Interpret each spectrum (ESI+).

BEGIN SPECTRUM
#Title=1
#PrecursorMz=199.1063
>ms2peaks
199.1063 ... 100 = precursor
181.1619 ... 1
181.0957 ... 17 = C9H13N2O2+
171.0787 ... 2
163.0860 ... 5 = C9H11N2O+
157.9760 ... 2
155.0778 ... 1
153.1011 ... 12 = C8H13N2O+
141.0127 ... 1
135.0913 ... 1 = C8H11N2+
125.0708 ... 4 = C6H9N2O+
121.0746 ... 1
111.1165 ... 22 = C8H15+
111.0411 ... 17
71.0501 ... 1 = C4H7O+
70.0679 ... 1
69.0720 ... 6
END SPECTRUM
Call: Ion C9H15N2O3+, likely [M+H]+ of C9H14N2O3; structure open. Estimated probability 0.81. RT = 1.1 min

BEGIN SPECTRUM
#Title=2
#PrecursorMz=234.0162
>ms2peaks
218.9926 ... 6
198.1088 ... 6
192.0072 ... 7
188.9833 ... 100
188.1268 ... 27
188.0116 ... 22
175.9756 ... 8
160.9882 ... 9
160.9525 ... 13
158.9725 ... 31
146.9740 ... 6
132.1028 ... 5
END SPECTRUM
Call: Reads as inorganic or metal-containing ion. Estimated probability 0.80. RT = 1.2 min

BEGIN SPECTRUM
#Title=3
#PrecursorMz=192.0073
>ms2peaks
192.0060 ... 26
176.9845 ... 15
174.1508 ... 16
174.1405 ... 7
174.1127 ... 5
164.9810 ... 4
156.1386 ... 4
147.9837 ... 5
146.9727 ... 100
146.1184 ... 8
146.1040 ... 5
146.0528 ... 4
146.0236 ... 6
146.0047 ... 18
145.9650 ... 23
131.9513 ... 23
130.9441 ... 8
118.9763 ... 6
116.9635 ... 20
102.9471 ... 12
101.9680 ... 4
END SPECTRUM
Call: Reads as inorganic or metal-containing ion. Estimated probability 0.80. RT = 1.2 min

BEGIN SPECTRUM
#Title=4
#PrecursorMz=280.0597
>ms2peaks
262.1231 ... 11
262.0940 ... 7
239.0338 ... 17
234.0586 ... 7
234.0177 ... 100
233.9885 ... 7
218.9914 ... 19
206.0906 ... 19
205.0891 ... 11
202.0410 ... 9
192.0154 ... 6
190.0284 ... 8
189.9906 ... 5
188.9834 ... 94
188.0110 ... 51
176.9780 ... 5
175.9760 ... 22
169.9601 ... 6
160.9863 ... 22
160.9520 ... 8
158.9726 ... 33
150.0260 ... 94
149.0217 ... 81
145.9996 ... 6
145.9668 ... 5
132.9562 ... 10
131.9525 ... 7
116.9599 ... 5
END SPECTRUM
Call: Losses from the precursor: C2H6O to 234.0177. Candidate ion formulas, none certain: C8H14N3O6S+, score 0.09. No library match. RT = 1.2 min

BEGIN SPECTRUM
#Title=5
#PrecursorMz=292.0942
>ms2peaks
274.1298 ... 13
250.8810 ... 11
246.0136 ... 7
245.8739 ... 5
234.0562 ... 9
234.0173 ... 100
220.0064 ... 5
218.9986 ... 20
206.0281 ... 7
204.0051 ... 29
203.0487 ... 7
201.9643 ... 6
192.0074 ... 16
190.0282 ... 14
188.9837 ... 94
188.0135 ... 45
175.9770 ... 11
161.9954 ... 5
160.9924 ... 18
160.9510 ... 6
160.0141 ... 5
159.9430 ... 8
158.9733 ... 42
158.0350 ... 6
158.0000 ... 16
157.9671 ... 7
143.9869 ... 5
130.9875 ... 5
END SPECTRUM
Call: Candidate ion formulas, none certain: C10H18N3O5S+, score 0.09. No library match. RT = 1.3 min

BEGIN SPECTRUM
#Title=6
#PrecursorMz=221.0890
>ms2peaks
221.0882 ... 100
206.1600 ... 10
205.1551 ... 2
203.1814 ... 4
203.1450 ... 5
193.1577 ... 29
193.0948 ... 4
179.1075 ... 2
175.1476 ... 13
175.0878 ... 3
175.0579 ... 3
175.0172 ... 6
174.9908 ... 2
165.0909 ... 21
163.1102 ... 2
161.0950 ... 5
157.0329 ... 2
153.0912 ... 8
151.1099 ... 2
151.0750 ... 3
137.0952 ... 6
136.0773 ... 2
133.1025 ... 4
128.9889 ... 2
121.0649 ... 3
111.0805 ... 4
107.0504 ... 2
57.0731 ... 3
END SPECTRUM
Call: Ion formula probably C9H14N2NaO3+. This ion alone may not settle the call. RT = 1.3 min

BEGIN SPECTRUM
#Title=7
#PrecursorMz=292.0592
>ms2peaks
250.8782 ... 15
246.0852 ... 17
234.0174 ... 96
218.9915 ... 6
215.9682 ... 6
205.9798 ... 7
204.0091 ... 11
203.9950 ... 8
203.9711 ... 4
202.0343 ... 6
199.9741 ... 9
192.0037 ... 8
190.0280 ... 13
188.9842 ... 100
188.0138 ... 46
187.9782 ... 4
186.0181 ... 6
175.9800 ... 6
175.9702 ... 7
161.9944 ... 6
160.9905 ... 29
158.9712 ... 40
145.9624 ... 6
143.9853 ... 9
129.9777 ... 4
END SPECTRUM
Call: Candidate ion formulas, none certain: C9H14N3O6S+, score 0.11. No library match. RT = 1.4 min

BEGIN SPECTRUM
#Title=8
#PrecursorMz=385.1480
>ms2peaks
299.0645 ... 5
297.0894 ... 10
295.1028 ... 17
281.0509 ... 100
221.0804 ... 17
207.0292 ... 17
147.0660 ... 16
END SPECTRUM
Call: Reads as siloxane background ion. Estimated probability 0.95. RT = 5.3 min

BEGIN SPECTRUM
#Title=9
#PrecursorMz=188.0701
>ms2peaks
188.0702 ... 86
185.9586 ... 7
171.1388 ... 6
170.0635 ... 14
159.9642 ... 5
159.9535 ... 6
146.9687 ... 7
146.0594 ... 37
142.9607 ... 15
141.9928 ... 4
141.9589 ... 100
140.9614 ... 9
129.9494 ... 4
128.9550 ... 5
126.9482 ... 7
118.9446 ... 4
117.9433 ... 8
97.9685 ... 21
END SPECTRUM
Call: Ion formula C11H10NO2+; adduct and structure open. Some main peaks are unassigned, so the spectrum may be mixed. RT = 5.8 min

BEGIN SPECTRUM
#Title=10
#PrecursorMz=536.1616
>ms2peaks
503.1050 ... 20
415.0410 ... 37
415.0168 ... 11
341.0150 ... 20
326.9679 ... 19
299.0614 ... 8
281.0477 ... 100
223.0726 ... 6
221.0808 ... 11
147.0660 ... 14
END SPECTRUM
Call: Reads as siloxane background ion. Estimated probability 0.95. RT = 7.9 min

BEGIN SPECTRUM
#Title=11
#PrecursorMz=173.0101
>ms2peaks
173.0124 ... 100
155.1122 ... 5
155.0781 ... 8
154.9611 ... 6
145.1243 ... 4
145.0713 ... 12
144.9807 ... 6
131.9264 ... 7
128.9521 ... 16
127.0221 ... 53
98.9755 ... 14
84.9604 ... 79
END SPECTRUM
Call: Reads as inorganic or metal-containing ion. Estimated probability 0.80. RT = 9.0 min

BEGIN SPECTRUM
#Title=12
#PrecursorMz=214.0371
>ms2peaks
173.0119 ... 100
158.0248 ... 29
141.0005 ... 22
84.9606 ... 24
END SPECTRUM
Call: Candidate ion formulas, none certain: C8H9ClN3O2+, score 0.88. The first would be C8H8ClN3O2 as [M+H]+. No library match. RT = 9.1 min

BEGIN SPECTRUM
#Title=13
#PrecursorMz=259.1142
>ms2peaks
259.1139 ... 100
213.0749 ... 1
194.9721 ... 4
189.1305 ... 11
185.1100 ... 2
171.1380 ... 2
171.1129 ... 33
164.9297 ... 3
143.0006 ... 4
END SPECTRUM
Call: Ion formula C10H20NaO6+; adduct and structure open. This ion alone may not settle the call. RT = 9.1 min

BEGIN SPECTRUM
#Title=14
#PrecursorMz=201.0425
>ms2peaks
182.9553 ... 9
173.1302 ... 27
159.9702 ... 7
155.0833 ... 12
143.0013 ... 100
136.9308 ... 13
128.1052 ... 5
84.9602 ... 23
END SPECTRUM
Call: Reads as metal adduct ion. Estimated probability 0.54. RT = 9.1 min

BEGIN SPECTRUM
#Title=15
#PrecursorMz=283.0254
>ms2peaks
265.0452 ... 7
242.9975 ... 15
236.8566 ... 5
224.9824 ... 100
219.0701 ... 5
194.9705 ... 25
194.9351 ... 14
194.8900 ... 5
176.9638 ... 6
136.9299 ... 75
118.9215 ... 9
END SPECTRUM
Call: Reads as inorganic or metal-containing ion. Estimated probability 0.80. RT = 9.1 min

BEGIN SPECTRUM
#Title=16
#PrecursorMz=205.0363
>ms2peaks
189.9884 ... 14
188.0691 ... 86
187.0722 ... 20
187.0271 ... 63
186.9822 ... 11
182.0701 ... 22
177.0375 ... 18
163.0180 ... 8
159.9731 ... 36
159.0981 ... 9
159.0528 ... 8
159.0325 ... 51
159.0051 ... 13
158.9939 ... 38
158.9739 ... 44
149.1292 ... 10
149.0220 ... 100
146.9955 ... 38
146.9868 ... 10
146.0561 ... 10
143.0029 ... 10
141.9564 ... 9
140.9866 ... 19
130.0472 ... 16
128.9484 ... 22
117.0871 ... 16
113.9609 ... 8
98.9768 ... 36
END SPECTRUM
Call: Losses from the precursor: H2O to 187.0271, CH2O2 to 159.0325, C2H6O to 158.9939. Formula: undetermined. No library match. RT = 9.2 min

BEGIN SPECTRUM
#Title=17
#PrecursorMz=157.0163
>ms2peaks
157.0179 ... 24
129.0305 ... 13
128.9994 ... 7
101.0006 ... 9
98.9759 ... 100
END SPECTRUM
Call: Candidate ion formulas, none certain: C3H9O5S+, score 0.15. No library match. RT = 9.2 min

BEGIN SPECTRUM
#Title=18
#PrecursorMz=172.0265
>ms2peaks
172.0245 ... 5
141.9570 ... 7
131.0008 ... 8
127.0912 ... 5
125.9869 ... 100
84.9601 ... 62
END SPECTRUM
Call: Reads as inorganic or metal-containing ion. Estimated probability 0.80. RT = 9.2 min

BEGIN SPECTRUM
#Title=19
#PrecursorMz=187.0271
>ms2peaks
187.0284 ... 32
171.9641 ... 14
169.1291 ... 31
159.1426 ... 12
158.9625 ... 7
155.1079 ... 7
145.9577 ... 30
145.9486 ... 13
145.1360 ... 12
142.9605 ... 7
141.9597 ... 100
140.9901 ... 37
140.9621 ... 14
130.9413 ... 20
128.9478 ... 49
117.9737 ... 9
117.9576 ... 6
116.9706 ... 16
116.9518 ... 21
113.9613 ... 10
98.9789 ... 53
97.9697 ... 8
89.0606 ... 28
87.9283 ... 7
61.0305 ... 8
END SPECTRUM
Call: Reads as inorganic or metal-containing ion. A better scan would help confirm this. Estimated probability 0.78. RT = 9.2 min

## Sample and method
Acquired on: TripleTOF 5600
Study design: Aspergillus sydowii was grown at optimal (1 M) and saturated (5.13 M) NaCl to study the metabolome under hypersaline stress. Culture supernatants were compared with their matching salt media controls without the fungus.
Method: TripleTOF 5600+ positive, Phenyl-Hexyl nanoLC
Run type: pooled QC
Title: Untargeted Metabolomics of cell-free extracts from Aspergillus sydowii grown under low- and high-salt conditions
